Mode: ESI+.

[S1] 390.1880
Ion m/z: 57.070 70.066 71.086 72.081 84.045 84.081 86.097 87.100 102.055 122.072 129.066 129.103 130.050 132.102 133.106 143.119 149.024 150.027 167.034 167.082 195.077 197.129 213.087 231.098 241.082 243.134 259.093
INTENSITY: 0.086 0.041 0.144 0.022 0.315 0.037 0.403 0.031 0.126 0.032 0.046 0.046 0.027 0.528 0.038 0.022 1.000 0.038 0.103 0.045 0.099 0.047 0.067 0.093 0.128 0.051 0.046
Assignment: [M+H]+ of C16H27N3O8; a weak lead is Glu-Glu-Ile, CCC(C)C(NC(=O)C(CCC(=O)O)NC(=O)C(N)CCC(=O)O)C(=O)O or something close to it. (p = 0.51). It comes off at 77 s.
Candidates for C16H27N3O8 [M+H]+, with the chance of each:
  Glu-Glu-Leu, CC(C)CC(NC(=O)C(CCC(=O)O)NC(=O)C(N)CCC(=O)O)C(=O)O: 30%
  Glu-Glu-Ile, CCC(C)C(NC(=O)C(CCC(=O)O)NC(=O)C(N)CCC(=O)O)C(=O)O: 13%
  other: 57%
Peak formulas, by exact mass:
  259.093 C10H15N2O6+
  243.134 C11H19N2O4+
  241.082 C10H13N2O5+
  231.098 C9H15N2O5+
  213.087 C9H13N2O4+
  197.129 C10H17N2O2+
  195.077 C9H11N2O3+
  167.082 C8H11N2O2+
  167.034 C8H7O4+
  149.024 C8H5O3+
  132.102 C6H14NO2+
  129.103 C6H13N2O+
  129.066 C5H9N2O2+
  102.055 C4H8NO2+
  86.097 C5H12N+
  84.045 C4H6NO+
  71.086 C5H11+
  70.066 C4H8N+
  57.070 C4H9+

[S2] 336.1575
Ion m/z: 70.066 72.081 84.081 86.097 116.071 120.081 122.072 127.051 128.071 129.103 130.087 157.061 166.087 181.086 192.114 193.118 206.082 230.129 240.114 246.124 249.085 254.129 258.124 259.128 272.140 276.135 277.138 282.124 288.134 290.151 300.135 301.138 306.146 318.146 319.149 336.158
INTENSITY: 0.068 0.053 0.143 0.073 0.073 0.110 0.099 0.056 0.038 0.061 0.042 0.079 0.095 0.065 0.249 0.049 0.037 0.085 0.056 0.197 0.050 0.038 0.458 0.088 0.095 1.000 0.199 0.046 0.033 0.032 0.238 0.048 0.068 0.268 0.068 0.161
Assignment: Best ion formula, uncertain: C16H22N3O5+. A better scan would help confirm this. (p = 0.51). It comes off at 76 s.
Peak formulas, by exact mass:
  336.158 C16H22N3O5+ (precursor)
  318.146 C16H20N3O4+ (loss of H2O)
  306.146 C15H20N3O4+ (loss of CH2O)
  300.135 C16H18N3O3+ (loss of 2 H2O)
  282.124 C16H16N3O2+ (loss of 3 H2O)
  276.135 C14H18N3O3+ (loss of C2H4O2)
  272.140 C15H18N3O2+ (loss of CH2O2 + H2O)
  258.124 C14H16N3O2+ (loss of C2H6O3)
  246.124 C13H16N3O2+ (loss of C3H6O3)
  240.114 C14H14N3O+ (loss of C2H8O4)
  230.129 C13H16N3O+
  192.114 C10H14N3O+
  181.086 C10H13O3+
  166.087 C9H12NO2+
  157.061 C6H9N2O3+
  130.087 C6H12NO2+
  129.103 C6H13N2O+
  127.051 C5H7N2O2+
  122.072 C6H8N3+
  120.081 C8H10N+
  116.071 C5H10NO2+
  86.097 C5H12N+
  84.081 C5H10N+
  72.081 C4H10N+
  70.066 C4H8N+

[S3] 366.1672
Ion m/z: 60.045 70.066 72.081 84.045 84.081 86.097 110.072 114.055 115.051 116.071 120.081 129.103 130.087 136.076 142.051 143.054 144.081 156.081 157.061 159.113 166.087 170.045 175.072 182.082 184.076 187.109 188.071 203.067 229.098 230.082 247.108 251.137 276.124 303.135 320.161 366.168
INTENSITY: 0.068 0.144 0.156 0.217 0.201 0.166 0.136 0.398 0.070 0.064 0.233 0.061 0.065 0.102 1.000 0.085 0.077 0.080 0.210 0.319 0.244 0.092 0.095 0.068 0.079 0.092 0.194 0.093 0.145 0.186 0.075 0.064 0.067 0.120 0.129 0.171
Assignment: C17H24N3O6+; most likely C17H23N3O6 as [M+H]+. No structure assigned. (p = 0.86). It comes off at 75 s.
Peak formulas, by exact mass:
  366.168 C17H24N3O6+ (precursor)
  320.161 C16H22N3O4+ (loss of CH2O2)
  303.135 C16H19N2O4+ (loss of CH5NO2)
  276.124 C15H18NO4+ (loss of C2H6N2O2)
  247.108 C13H15N2O3+
  230.082 C13H12NO3+
  229.098 C13H13N2O2+
  203.067 C7H11N2O5+
  188.071 C11H10NO2+
  187.109 C8H15N2O3+
  184.076 C12H10NO+
  182.082 C9H12NO3+
  175.072 C6H11N2O4+
  170.045 C7H8NO4+
  166.087 C9H12NO2+
  159.113 C7H15N2O2+
  157.061 C6H9N2O3+
  156.081 C11H10N+
  144.081 C10H10N+
  142.051 C6H8NO3+
  136.076 C8H10NO+
  130.087 C6H12NO2+
  129.103 C6H13N2O+
  120.081 C8H10N+
  116.071 C5H10NO2+
  115.051 C4H7N2O2+
  114.055 C5H8NO2+
  110.072 C5H8N3+
  86.097 C5H12N+
  84.081 C5H10N+
  84.045 C4H6NO+
  72.081 C4H10N+
  70.066 C4H8N+
  60.045 C2H6NO+

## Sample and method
Sample origin: Homo sapiens
Acquired on: Q Exactive
Sample metadata: material: feces; material form: lyophilized; method: Q Exactive, C18 reverse phase, positive mode; treatment: omnivore diet; extract: methanol-water (1:1)
Study: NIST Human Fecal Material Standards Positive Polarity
